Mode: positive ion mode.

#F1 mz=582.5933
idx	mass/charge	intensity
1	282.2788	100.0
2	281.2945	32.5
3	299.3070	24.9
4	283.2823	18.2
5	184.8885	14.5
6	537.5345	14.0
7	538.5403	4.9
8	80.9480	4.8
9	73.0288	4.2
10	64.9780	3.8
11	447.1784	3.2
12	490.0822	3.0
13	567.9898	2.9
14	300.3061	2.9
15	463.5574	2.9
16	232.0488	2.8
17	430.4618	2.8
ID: Assigned ions: 282.2788 C18H36NO+, 281.2945 C18H37N2+. C36H76N3O2+; most likely C36H72N2O2 as [M+NH4]+. No structure assigned. Observed at 5.2 min.
Possible structures for C36H72N2O2 [M+NH4]+ (probability): N-[2-(hexadecanoylamino)ethyl]octadecanamide, CCCCCCCCCCCCCCCCCC(=O)NCCNC(=O)CCCCCCCCCCCCCCC 61%; not listed 39%

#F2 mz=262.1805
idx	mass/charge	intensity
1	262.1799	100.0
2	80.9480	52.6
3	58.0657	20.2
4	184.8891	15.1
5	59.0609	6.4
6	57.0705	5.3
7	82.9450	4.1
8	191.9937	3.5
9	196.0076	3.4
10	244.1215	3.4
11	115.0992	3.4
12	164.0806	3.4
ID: Fragments with one fitting formula: 59.0609 C2H7N2+, 58.0657 C3H8N+, 57.0705 C4H9+. Observed at 5.2 min.

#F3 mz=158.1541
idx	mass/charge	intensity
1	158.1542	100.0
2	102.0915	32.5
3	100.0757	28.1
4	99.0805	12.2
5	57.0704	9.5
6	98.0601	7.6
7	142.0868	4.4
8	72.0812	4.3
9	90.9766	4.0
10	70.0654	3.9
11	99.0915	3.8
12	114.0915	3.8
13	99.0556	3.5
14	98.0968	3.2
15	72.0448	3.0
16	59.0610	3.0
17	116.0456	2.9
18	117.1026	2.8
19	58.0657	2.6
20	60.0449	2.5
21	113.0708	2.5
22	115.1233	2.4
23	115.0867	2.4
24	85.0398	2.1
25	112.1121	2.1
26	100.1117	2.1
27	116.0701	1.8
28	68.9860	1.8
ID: C9H20NO+; most likely C9H19NO as [M+H]+. No structure assigned. Observed at 5.6 min.
Possible structures for C9H19NO [M+H]+ (probability): N,N-dibutylformamide, CCCCN(C=O)CCCC 8%; N-heptylacetamide, CCCCCCCNC(C)=O 5%; 3-methyl-N-propylpentanamide, CCCNC(=O)CC(C)CC 5%; not listed 82%

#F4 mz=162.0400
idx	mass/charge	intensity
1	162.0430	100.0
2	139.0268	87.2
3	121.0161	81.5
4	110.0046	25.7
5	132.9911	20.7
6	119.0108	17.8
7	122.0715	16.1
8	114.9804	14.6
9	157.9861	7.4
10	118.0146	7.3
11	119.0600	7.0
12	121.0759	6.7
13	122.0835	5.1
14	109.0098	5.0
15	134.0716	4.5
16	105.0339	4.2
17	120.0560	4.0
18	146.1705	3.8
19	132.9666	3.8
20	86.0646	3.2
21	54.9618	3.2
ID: Unknown. Observed at 6.0 min.

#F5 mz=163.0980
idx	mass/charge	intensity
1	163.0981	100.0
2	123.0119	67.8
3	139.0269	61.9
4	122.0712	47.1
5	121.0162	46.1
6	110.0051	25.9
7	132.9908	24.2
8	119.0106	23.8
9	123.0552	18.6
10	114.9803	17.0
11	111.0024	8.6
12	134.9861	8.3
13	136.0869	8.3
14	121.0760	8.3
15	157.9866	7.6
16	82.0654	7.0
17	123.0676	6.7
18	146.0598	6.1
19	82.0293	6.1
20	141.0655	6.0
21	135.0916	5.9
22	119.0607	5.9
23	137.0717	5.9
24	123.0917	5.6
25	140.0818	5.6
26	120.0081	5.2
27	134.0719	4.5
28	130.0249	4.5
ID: Composition C8H11N4+; not identified further. A better scan would help confirm this. Observed at 6.4 min.

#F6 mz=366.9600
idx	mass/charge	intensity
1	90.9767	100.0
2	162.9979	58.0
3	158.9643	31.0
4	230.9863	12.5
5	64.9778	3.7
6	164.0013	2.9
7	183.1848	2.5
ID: Likely inorganic or metal-containing ion. Observed at 6.7 min.

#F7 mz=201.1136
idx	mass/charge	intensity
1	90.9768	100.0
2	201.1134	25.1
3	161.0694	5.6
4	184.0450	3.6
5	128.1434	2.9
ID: Best ion formula, uncertain: C10H17O4+. Possibly formed in the source. Much of the strong signal is not assigned to this ion. Observed at 7.3 min.

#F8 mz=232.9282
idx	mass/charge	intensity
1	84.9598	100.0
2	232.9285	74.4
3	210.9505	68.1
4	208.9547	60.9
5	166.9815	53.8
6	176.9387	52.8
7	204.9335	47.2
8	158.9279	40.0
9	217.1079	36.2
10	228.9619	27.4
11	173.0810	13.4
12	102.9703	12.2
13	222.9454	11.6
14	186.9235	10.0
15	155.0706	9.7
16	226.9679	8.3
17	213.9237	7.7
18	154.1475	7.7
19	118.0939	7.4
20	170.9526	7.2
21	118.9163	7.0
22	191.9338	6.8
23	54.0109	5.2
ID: Likely inorganic or metal-containing ion. Observed at 8.4 min.

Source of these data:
Mass spectrometer: Q Exactive
Method: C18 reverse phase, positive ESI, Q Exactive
Run type: blank
Keywords: SEED, untargeted metabolomics, fecal
